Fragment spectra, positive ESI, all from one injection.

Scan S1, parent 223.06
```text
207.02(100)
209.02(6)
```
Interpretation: Likely siloxane background ion. A better scan would help confirm this. (p = 0.93). Retention 28.8 min. CE 35.

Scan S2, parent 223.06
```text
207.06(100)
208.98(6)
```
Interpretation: Likely siloxane background ion. A better scan would help confirm this. (p = 0.93). Retention 28.9 min. CE 35.

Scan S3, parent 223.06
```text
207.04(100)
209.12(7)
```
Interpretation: Likely siloxane background ion. A better scan would help confirm this. (p = 0.93). Retention 28.9 min. CE 35.

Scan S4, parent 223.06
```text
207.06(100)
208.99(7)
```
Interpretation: Likely siloxane background ion. A better scan would help confirm this. (p = 0.93). Retention 28.9 min. CE 35.

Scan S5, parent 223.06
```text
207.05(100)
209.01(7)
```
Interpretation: Likely siloxane background ion. A better scan would help confirm this. (p = 0.93). Retention 28.9 min. CE 35.

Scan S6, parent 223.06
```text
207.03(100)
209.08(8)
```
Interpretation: Likely siloxane background ion. A better scan would help confirm this. (p = 0.93) The spectrum may be mixed. Retention 29.0 min. CE 35.

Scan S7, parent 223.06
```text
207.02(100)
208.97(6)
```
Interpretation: Likely siloxane background ion. A better scan would help confirm this. (p = 0.93). Retention 29.0 min. CE 35.

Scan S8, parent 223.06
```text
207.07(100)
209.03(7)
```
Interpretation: Likely siloxane background ion. A better scan would help confirm this. (p = 0.93). Retention 29.0 min. CE 35.

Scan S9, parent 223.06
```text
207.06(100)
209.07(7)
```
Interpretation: Likely siloxane background ion. A better scan would help confirm this. (p = 0.93). Retention 29.1 min. CE 35.

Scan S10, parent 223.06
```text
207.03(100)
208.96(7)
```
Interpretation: Likely siloxane background ion. A better scan would help confirm this. (p = 0.93). Retention 29.1 min. CE 35.

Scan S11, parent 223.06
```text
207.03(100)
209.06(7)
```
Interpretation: Likely siloxane background ion. A better scan would help confirm this. (p = 0.93). Retention 29.1 min. CE 35.

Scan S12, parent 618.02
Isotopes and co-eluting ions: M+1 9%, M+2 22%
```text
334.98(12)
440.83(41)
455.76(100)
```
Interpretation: Likely inorganic or metal-containing ion. (p = 0.65). Retention 29.7 min. CE 35.

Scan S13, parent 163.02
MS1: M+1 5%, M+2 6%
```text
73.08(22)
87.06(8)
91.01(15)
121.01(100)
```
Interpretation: Likely inorganic or metal-containing ion. A better scan would help confirm this. (p = 0.78). Retention 29.8 min. CE 35.

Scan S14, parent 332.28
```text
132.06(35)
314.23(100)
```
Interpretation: Tentative composition C18H38NO4+. A better scan would help confirm this. Retention 30.7 min. CE 35.

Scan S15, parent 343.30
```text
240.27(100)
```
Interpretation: Composition C19H39N2O3+; not identified further. A better scan would help confirm this. (p = 0.96). Retention 32.6 min. CE 35.

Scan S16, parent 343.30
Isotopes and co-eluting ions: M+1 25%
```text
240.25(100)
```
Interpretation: Composition C19H39N2O3+; not identified further. A better scan would help confirm this. Retention 32.6 min. CE 35.

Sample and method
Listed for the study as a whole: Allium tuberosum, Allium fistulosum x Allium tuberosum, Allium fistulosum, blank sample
Mass spectrometer: LTQ-FT (Thermo Fisher Scientific)
Sample metadata: cultivar: Nakamidori; tissue: leaf; organism: Allium fistulosum x Allium tuberosum
Dataset: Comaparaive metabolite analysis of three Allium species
